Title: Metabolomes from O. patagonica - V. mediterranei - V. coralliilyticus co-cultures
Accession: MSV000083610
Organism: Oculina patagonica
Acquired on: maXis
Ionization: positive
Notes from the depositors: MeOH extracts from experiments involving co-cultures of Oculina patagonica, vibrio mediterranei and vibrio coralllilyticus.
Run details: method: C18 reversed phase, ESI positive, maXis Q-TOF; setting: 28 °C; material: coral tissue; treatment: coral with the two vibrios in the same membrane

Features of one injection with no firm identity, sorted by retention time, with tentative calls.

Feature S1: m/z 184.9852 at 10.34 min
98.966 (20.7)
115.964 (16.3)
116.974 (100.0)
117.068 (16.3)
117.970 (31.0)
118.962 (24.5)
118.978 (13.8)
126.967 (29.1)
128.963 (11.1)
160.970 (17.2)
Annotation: Likely inorganic or metal-containing ion. A better scan would help confirm this. Estimated probability 0.78.

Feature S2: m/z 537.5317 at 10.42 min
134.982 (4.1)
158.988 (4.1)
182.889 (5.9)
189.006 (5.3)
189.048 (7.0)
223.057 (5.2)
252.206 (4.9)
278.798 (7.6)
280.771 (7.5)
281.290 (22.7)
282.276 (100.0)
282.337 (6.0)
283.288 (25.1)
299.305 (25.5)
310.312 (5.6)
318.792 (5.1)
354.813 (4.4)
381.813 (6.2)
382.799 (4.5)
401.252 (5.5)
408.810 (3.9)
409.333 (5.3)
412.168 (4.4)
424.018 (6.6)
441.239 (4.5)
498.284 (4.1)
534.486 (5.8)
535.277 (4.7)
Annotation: Composition C34H69N2O2+; not identified further. A better scan would help confirm this. Much of the strong signal is not assigned to this ion.

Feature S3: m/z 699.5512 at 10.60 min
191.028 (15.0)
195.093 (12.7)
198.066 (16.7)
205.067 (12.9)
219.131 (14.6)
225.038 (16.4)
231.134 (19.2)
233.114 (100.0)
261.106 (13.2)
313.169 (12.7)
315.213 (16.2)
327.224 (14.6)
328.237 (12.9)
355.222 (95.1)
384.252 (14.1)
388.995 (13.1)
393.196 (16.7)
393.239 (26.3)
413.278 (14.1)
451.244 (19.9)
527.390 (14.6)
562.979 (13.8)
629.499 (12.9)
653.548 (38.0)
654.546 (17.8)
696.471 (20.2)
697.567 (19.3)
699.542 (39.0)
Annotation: Precursor loses CH2O2 to 653.548.

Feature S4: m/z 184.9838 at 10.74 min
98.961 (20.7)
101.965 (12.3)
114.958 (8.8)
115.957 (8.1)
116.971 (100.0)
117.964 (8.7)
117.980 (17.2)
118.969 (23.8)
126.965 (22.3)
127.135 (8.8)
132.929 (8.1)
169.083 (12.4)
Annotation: Likely inorganic or metal-containing ion. Estimated probability 0.80.

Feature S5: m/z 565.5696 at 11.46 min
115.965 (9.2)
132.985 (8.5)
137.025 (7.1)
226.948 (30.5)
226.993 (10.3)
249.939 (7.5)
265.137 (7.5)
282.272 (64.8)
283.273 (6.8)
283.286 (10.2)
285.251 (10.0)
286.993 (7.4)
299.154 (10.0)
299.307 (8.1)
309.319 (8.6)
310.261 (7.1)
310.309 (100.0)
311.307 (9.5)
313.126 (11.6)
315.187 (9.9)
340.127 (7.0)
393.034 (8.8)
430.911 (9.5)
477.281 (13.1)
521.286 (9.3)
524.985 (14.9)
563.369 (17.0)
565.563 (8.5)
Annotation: Ion formula probably C36H73N2O2+. A better scan would help confirm this. Much of the strong signal is not assigned to this ion.

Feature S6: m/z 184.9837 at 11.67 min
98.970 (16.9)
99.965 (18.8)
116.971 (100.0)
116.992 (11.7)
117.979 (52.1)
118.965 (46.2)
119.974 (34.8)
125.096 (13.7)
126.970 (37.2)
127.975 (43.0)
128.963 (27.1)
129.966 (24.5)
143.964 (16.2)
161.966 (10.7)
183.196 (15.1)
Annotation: Likely inorganic or metal-containing ion. Estimated probability 0.80.

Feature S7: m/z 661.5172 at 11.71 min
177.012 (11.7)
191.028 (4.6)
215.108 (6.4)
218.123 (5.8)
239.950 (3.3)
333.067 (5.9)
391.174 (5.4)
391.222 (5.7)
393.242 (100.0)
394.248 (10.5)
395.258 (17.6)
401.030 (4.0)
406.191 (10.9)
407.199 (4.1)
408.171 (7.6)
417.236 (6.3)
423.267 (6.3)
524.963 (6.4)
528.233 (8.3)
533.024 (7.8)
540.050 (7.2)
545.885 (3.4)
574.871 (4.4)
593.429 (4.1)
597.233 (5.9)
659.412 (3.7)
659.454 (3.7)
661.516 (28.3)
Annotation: Tentative formulas, best first: C37H74O7P+ (50% of fragment height).

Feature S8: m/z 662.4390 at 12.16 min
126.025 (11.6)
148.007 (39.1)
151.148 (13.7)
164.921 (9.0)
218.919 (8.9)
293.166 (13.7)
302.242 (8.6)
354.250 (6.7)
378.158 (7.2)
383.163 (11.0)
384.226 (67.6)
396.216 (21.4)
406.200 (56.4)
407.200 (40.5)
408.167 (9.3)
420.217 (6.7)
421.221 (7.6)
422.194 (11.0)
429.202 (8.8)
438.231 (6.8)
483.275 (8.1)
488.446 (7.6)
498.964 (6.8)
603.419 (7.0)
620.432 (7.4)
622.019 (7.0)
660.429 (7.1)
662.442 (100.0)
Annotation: Precursor loses C2H2O to 620.432. Low-mass fragments fit 151.148 C11H19+.

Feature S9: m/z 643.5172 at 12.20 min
95.089 (14.1)
113.097 (8.4) = C7H13O+
119.083 (11.7) = C4H11N2O2+
126.028 (19.5)
133.105 (6.4)
149.133 (14.5) = C11H17+
149.999 (6.7)
151.110 (6.6)
175.140 (6.1)
262.252 (57.9) = C18H32N+
263.258 (18.3)
265.258 (6.5)
270.954 (8.5)
280.262 (16.7) = C18H34NO+
282.263 (6.8)
334.385 (7.0)
356.224 (8.0)
371.816 (8.9)
396.839 (7.0)
500.480 (98.9)
501.483 (64.8)
502.485 (11.6)
518.440 (9.2)
518.490 (100.0)
519.493 (50.3)
520.493 (9.5)
625.500 (10.5)
640.569 (7.8)
Annotation: Tentatively CCCCCCCCCC=CCCC=CC(O)C(COP(=O)(O)CCN)NC(=O)CCCCCCCCCCCCCCC or a related isomer (C36H71N2O5P, [M+H]+). Estimated probability 0.50.
Chance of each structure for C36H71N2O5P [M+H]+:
25% CCCCCCCCCC=CCCC=CC(O)C(COP(=O)(O)CCN)NC(=O)CCCCCCCCCCCCCCC
75% not listed

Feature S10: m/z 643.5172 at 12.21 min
97.099 (5.2)
119.088 (5.4)
147.117 (10.7) = C11H15+
173.129 (5.3) = C8H17N2O2+
217.190 (6.0) = C11H25N2O2+
226.948 (18.2)
232.900 (5.6)
250.250 (5.2)
256.267 (5.7)
260.229 (5.5)
262.251 (69.7) = C18H32N+
263.257 (21.8)
280.262 (29.5) = C18H34NO+
281.264 (5.8)
332.308 (5.2)
334.306 (9.2)
336.327 (5.5) = C22H42NO+
356.214 (5.9)
362.241 (5.6)
386.234 (6.4)
432.333 (5.3)
472.722 (7.3)
500.482 (100.0) = C34H62NO+ (C2H10NO4P lost)
501.487 (27.2)
502.491 (6.4)
518.491 (69.7) = C34H64NO2+ (C2H8NO3P lost)
518.628 (5.2)
519.495 (26.0)
Annotation: Tentatively CCCCCCCCCC=CCCC=CC(O)C(COP(=O)(O)CCN)NC(=O)CCCCCCCCCCCCCCC or a related isomer (C36H71N2O5P, [M+H]+). Estimated probability 0.50.
Chance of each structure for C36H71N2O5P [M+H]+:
25% CCCCCCCCCC=CCCC=CC(O)C(COP(=O)(O)CCN)NC(=O)CCCCCCCCCCCCCCC
75% not listed

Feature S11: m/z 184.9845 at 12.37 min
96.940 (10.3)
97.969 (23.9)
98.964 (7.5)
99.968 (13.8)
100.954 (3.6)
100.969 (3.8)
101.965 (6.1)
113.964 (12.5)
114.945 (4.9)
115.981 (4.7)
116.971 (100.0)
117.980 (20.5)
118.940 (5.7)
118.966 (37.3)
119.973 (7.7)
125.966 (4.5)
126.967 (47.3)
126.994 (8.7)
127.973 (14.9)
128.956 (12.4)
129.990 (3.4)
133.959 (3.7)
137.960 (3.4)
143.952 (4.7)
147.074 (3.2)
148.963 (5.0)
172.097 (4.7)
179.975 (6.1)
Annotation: Likely inorganic or metal-containing ion. Estimated probability 0.80.

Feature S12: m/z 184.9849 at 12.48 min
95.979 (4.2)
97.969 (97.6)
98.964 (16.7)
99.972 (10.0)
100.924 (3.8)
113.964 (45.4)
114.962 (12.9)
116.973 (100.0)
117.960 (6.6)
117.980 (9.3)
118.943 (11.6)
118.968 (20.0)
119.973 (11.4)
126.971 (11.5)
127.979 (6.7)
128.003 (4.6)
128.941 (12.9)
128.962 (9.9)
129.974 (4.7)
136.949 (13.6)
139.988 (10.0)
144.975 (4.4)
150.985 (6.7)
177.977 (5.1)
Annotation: Likely inorganic or metal-containing ion. Estimated probability 0.80.

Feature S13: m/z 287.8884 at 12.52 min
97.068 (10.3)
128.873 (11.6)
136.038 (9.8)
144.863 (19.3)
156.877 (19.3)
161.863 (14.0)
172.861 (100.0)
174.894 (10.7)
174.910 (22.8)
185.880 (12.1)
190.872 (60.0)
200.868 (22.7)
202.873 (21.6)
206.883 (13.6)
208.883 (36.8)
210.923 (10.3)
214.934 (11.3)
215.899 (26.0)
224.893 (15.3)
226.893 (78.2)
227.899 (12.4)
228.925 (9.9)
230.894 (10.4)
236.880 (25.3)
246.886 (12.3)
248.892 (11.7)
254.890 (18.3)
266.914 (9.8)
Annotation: Ion formula probably C4H5Cl2KNO5S+. A better scan would help confirm this.

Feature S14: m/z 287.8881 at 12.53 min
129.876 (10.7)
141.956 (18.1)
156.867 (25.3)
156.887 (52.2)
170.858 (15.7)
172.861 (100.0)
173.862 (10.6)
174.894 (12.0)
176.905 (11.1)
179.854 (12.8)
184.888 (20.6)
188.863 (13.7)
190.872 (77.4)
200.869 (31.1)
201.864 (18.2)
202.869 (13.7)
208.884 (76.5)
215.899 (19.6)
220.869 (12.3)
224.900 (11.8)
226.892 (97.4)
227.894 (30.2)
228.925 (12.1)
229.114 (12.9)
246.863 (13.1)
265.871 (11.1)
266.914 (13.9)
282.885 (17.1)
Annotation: Ion formula probably C4H5Cl2KNO5S+. A better scan would help confirm this.

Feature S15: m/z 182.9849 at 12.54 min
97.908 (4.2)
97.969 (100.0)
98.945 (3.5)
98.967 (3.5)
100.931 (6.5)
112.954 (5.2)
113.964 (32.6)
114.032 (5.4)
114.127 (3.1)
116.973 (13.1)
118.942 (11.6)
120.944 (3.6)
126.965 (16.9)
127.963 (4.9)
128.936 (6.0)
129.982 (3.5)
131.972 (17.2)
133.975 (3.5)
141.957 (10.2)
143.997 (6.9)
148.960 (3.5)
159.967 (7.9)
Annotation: Likely inorganic or metal-containing ion. Estimated probability 0.80.

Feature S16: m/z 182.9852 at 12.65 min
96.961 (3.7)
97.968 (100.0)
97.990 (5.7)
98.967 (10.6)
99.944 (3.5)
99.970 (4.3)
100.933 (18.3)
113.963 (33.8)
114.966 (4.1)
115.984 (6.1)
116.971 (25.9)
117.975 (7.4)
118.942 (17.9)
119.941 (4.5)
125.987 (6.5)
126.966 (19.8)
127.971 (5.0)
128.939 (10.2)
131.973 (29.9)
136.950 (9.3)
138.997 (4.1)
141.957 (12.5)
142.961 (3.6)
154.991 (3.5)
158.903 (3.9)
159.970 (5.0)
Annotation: Likely inorganic or metal-containing ion. Estimated probability 0.80.

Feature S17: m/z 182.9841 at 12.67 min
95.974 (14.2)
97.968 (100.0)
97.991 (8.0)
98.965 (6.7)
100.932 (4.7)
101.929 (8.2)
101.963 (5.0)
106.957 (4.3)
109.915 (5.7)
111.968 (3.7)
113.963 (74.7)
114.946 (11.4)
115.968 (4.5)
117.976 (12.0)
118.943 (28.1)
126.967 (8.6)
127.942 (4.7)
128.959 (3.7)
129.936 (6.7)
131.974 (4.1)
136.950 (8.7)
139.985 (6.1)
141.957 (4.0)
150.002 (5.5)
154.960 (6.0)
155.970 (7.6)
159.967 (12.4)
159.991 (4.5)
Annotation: Likely inorganic or metal-containing ion. Estimated probability 0.80.
